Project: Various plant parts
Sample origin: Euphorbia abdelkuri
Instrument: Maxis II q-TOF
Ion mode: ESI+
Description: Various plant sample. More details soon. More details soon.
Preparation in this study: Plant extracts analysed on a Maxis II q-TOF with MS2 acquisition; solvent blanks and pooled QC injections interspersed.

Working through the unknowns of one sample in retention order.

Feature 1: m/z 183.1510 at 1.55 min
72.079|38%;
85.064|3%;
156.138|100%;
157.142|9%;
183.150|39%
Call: Composition C10H19N2O+; not identified further. Confidence 0.91.
Annotated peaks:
m/z 72.079 C4H10N+
m/z 156.138 C9H18NO+ loss of HCN
m/z 183.150 C10H19N2O+ (precursor)
Structure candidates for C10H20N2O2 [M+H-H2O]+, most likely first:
0.30 Valrocemide, CCCC(CCC)C(=O)NCC(N)=O
0.70 none of these

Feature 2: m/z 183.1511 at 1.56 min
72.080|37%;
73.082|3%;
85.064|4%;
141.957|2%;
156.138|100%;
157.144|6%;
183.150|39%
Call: Composition C10H19N2O+; not identified further. Confidence 0.91.
Annotated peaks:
m/z 72.080 C4H10N+
m/z 85.064 C5H9O+ loss of C5H10N2
m/z 156.138 C9H18NO+ loss of HCN
m/z 183.150 C10H19N2O+ (precursor)
Structure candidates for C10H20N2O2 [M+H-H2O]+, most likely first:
0.30 Valrocemide, CCCC(CCC)C(=O)NCC(N)=O
0.70 none of these

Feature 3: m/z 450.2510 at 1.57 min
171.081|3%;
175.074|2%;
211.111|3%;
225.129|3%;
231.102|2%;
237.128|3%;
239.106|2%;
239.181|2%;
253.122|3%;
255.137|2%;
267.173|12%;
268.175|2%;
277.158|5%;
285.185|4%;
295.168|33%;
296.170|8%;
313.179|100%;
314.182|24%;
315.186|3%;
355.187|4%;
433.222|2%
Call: Likely formula C24H32O7 ([M+NH4]+, ion C24H36NO7+). Confidence 0.88.
Annotated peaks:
m/z 267.173 C19H23O+
m/z 285.185 C19H25O2+
m/z 313.179 C20H25O3+

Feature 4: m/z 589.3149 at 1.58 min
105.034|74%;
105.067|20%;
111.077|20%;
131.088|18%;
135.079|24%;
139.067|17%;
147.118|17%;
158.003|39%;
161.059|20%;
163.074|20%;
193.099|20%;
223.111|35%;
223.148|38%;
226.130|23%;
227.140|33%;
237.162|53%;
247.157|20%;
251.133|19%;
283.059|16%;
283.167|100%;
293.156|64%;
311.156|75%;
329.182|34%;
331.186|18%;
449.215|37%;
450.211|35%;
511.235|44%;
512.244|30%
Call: Tentative composition C31H45N2O9+. Another ion of the same compound would help confirm this. Confidence 0.76.
Annotated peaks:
m/z 105.034 C7H5O+
m/z 105.067 C3H9N2O2+
m/z 135.079 C9H11O+
m/z 147.118 C11H15+
m/z 161.059 C10H9O2+
m/z 163.074 C10H11O2+
m/z 223.111 C16H15O+
m/z 223.148 C17H19+
m/z 283.059 C16H11O5+
m/z 449.215 C24H33O8+
m/z 450.211 C23H32NO8+
m/z 511.235 C29H35O8+ loss of C2H10N2O

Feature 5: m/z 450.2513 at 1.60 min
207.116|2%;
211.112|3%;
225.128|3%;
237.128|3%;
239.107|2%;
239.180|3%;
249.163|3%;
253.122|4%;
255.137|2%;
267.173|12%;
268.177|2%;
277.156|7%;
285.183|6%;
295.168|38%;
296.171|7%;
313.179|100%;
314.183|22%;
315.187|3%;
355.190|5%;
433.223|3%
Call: Likely formula C24H32O7 ([M+NH4]+, ion C24H36NO7+). Confidence 0.88.
Annotated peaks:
m/z 267.173 C19H23O+
m/z 285.183 C19H25O2+
m/z 313.179 C20H25O3+
m/z 355.190 C22H27O4+ loss of C2H9NO3

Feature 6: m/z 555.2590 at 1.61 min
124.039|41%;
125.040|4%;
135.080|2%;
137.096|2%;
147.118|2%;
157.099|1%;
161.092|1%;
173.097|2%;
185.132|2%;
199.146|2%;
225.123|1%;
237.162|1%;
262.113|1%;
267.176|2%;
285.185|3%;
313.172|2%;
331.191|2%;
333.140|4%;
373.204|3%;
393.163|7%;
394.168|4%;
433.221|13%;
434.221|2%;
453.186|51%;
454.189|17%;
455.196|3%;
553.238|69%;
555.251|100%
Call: Tentative composition C31H39O9+. A better scan would help confirm this.

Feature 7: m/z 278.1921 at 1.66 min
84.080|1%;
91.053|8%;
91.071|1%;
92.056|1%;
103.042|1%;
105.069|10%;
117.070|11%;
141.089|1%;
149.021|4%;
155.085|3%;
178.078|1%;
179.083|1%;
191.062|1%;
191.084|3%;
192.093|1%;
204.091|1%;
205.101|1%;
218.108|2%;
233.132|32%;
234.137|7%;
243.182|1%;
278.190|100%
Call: Tentative composition C20H24N+. A better scan would help confirm this. Confidence 0.84.
Annotated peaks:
m/z 91.053 C7H7+
m/z 105.069 C8H9+
m/z 117.070 C9H9+
m/z 155.085 C12H11+
m/z 191.084 C15H11+ loss of C5H13N
m/z 205.101 C16H13+ loss of C4H11N
m/z 233.132 C18H17+ loss of C2H7N
m/z 278.190 C20H24N+ (precursor)

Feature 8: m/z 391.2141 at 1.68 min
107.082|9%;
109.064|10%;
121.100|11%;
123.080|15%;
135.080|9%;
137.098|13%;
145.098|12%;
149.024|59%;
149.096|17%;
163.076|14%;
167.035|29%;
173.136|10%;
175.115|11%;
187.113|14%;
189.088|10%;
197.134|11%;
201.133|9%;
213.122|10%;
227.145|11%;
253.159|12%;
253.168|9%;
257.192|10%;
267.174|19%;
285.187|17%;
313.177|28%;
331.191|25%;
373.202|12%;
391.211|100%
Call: Tentative composition C22H31O6+. Confidence 0.61.
Annotated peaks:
m/z 109.064 C7H9O+
m/z 121.100 C9H13+
m/z 123.080 C8H11O+
m/z 135.080 C9H11O+
m/z 149.024 C8H5O3+
m/z 149.096 C10H13O+
m/z 163.076 C10H11O2+
m/z 167.035 C8H7O4+
m/z 187.113 C13H15O+
m/z 253.159 C18H21O+
m/z 257.192 C18H25O+
m/z 267.174 C19H23O+
m/z 285.187 C19H25O2+
m/z 313.177 C20H25O3+ loss of C2H6O3
m/z 331.191 C20H27O4+ loss of C2H4O2
m/z 373.202 C22H29O5+ loss of H2O
m/z 391.211 C22H31O6+ (precursor)
